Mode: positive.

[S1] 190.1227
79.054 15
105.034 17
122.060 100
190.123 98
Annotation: [M+H]+ of C12H15NO; best candidate, uncertain: N-cyclopentylbenzamide, O=C(NC1CCCC1)c1ccccc1. Likely class: Benzene and substituted derivatives. (p = 0.66). Eluted at 3.6 min.
Candidates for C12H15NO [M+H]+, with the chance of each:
- N-cyclopentylbenzamide, O=C(NC1CCCC1)c1ccccc1 0.66
- none of these 0.34
Peak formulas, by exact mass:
- 190.123 C12H16NO+ precursor
- 122.060 C7H8NO+ (C5H8 lost)
- 105.034 C7H5O+ (C5H11N lost)
- 79.054 C6H7+

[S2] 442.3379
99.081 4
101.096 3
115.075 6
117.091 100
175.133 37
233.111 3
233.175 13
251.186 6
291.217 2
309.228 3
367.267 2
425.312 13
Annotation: Likely PPG (7), CC(O)COC(C)COC(C)COC(C)COC(C)COC(C)COC(C)CO (C21H44O8, [M+NH4]+). (p = 0.76). Eluted at 3.5 min.
Candidates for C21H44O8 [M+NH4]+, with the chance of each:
- PPG (7), CC(O)COC(C)COC(C)COC(C)COC(C)COC(C)COC(C)CO 0.76
- CC(O)COCC(C)OCC(C)OCC(C)OCC(C)OCC(C)OCC(C)O 0.04
- none of these 0.20
Peak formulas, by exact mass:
- 425.312 C21H45O8+ (NH3 lost)
- 251.186 C12H27O5+
- 233.175 C12H25O4+
- 175.133 C9H19O3+
- 117.091 C6H13O2+
- 115.075 C6H11O2+

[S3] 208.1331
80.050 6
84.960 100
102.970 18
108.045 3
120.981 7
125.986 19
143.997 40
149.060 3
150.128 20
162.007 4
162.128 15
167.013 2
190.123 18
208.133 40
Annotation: Composition C12H18NO2+; not identified further. This scan alone may not settle the call. Much of the strong signal is not assigned to this ion. Eluted at 3.6 min.

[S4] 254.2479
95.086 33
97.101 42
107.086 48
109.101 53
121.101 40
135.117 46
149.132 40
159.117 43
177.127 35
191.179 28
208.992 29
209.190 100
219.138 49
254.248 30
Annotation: Ion formula probably C16H32NO+. This scan alone may not settle the call. (p = 0.64). Eluted at 3.7 min.
Candidates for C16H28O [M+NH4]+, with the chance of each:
- 3-methoxy-3,7,11-trimethyldodeca-1,6,10-triene, C=CC(C)(CCC=C(C)CCC=C(C)C)OC 0.10
- 1-methoxy-3,7,11-trimethyldodeca-2,6,10-triene, COCC=C(C)CCC=C(C)CCC=C(C)C 0.03
- none of these 0.87
Peak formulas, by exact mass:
- 254.248 C16H32NO+ precursor
- 209.190 C14H25O+ (C2H7N lost)
- 191.179 C14H23+ (C2H9NO lost)
- 135.117 C10H15+
- 121.101 C9H13+
- 109.101 C8H13+
- 107.086 C8H11+
- 97.101 C7H13+
- 95.086 C7H11+

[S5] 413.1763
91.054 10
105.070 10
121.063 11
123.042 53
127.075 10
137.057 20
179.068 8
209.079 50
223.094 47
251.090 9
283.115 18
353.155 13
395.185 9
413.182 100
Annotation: Losses from the precursor: C2H4O2 to 353.155. Small ions: 105.070 C8H9+, 91.054 C7H7+. Often a marker: 91.054 (benzyl or tropylium); isomers are possible. No confident formula. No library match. Eluted at 3.7 min.

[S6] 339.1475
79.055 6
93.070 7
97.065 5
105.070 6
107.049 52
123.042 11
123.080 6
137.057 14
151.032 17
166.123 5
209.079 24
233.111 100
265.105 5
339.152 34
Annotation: Small ions: 105.070 C8H9+, 93.070 C7H9+, 79.055 C6H7+. No confident formula. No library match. Eluted at 3.6 min.

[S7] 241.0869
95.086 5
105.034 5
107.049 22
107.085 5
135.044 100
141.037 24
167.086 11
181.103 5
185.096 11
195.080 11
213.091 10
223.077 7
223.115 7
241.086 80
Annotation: Ion formula probably C15H13O3+. (p = 0.82). Eluted at 3.6 min.
Peak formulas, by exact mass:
- 241.086 C15H13O3+ precursor
- 213.091 C14H13O2+ (CO lost)
- 195.080 C14H11O+ (CH2O2 lost)
- 185.096 C13H13O+ (C2O2 lost)
- 167.086 C13H11+ (C2H2O3 lost)
- 135.044 C8H7O2+
- 107.049 C7H7O+
- 105.034 C7H5O+

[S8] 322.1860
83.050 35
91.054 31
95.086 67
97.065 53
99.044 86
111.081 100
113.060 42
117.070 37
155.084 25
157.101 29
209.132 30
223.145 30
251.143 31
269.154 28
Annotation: Ion C14H28NO7+, likely [M+NH4]+ of C14H24O7; structure open. This scan alone may not settle the call. (p = 0.71). Eluted at 3.7 min.
Peak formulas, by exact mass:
- 157.101 C12H13+
- 117.070 C9H9+
- 113.060 C6H9O2+
- 111.081 C7H11O+
- 99.044 C5H7O2+
- 97.065 C6H9O+
- 95.086 C7H11+
- 91.054 C7H7+
- 83.050 C5H7O+

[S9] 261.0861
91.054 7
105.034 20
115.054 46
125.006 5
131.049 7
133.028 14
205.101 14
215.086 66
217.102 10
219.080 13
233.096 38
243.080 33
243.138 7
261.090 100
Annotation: Small ions: 115.054 C9H7+, 91.054 C7H7+. No confident formula. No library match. Eluted at 3.6 min.

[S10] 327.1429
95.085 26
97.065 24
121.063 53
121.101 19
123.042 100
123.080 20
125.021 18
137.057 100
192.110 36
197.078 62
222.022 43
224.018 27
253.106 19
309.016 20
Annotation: Ion C14H24NaO7+, likely [M+Na]+ of C14H24O7; structure open. This scan alone may not settle the call. (p = 0.79). Eluted at 3.7 min.
Peak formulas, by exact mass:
- 197.078 C8H14NaO4+
- 137.057 C6H10NaO2+
- 125.021 C4H6NaO3+
- 123.080 C8H11O+
- 123.042 C5H8NaO2+
- 121.101 C9H13+
- 121.063 C6H10NaO+
- 97.065 C6H9O+
- 95.085 C7H11+

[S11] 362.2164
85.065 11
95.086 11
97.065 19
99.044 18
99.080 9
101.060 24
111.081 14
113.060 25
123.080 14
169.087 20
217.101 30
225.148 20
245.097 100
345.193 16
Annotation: Ion C17H32NO7+, likely [M+NH4]+ of C17H28O7; structure open. This scan alone may not settle the call. (p = 0.88). Eluted at 3.6 min.
Peak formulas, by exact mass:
- 345.193 C17H29O7+ (NH3 lost)
- 225.148 C13H21O3+
- 169.087 C9H13O3+
- 123.080 C8H11O+
- 113.060 C6H9O2+
- 111.081 C7H11O+
- 101.060 C5H9O2+
- 99.080 C6H11O+
- 99.044 C5H7O2+
- 97.065 C6H9O+
- 95.086 C7H11+
- 85.065 C5H9O+

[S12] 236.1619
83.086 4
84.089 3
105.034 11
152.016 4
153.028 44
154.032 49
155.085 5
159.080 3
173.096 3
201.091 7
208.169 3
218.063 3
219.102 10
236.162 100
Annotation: Ion formula probably C12H23NNaO2+. This ion alone may not settle the call. Eluted at 3.5 min.

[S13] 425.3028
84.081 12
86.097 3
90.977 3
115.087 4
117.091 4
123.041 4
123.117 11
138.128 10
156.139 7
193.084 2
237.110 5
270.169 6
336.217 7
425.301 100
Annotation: Small ions: 156.139 C9H18NO+, 138.128 C9H16N+, 123.117 C9H15+, 115.087 C5H11N2O+, 86.097 C5H12N+, 84.081 C5H10N+. Often a marker: 86.097 (leucine or isoleucine immonium), 84.081 (lysine or pipecolate immonium); isomers are possible. No confident formula. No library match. Eluted at 3.6 min.

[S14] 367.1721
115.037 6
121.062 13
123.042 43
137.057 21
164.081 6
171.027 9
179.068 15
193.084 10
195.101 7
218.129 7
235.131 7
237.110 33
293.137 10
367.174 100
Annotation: Ion C17H28NaO7+, likely [M+Na]+ of C17H28O7; structure open. (p = 0.80). Eluted at 3.6 min.
Peak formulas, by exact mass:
- 367.174 C17H28NaO7+ precursor
- 237.110 C11H18NaO4+
- 235.131 C12H20NaO3+
- 218.129 C14H18O2+•
- 195.101 C11H15O3+
- 193.084 C9H14NaO3+
- 179.068 C8H12NaO3+
- 171.027 C5H8NaO5+
- 137.057 C6H10NaO2+
- 123.042 C5H8NaO2+
- 121.062 C6H10NaO+
- 115.037 C3H8NaO3+

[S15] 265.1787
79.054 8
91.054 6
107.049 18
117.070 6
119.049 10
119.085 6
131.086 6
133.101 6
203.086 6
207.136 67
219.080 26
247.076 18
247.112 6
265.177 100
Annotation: Small ions: 133.101 C10H13+, 131.086 C10H11+, 119.085 C9H11+, 117.070 C9H9+, 107.049 C7H7O+, 91.054 C7H7+, 79.054 C6H7+. No confident formula. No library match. Eluted at 3.6 min.

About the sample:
Organism or sample type: Marinobacter
Mass spectrometer: Q Exactive
Preparation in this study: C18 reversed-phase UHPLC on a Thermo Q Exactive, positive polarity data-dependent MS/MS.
Dataset: Bacterial inhibitory zone exp 20190118
Tags: bacteria
